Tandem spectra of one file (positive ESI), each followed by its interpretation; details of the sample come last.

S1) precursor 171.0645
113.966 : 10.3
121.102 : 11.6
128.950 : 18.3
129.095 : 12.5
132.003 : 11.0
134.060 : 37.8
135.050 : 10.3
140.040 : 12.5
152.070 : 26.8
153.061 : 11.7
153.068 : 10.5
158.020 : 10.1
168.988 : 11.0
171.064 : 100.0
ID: Unassigned. Observed at 0.4 min.

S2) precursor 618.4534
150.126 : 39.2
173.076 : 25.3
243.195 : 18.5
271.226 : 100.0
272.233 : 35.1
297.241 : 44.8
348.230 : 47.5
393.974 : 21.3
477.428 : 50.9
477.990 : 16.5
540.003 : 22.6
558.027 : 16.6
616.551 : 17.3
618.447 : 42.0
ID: Precursor loses C2H8NO4P to 477.428. Observed at 13.3 min.

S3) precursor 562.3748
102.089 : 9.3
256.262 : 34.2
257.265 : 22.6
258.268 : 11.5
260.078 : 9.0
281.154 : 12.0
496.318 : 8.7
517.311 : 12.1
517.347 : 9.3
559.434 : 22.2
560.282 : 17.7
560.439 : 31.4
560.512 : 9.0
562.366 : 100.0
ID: Precursor loses CH3NO to 517.347, C2H7N to 517.311. Observed at 12.2 min.

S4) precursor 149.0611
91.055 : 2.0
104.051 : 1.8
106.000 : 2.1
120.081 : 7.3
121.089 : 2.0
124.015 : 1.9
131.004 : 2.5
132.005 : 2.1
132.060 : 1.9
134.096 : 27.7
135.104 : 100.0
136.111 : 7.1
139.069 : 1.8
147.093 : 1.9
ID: Best ion formula, uncertain: C9H9O2+. Another ion of the same compound would help confirm this. Some main peaks are unassigned, so the spectrum may be mixed. Observed at 7.9 min.

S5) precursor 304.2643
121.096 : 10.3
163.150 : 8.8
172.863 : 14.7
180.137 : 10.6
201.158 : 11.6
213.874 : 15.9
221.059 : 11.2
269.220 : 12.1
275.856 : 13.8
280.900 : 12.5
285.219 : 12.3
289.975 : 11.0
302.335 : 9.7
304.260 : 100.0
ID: Composition C18H35NNaO+; not identified further. Another ion of the same compound would help confirm this. Observed at 11.6 min.

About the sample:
Sample origin: Veillonella sp. 6127
MS platform: maXis
Preparation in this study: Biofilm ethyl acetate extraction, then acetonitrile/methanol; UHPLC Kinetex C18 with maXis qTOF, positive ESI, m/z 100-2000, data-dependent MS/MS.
Material: biofilm extract
Data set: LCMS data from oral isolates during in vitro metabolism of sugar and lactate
Tags: oral bacteria
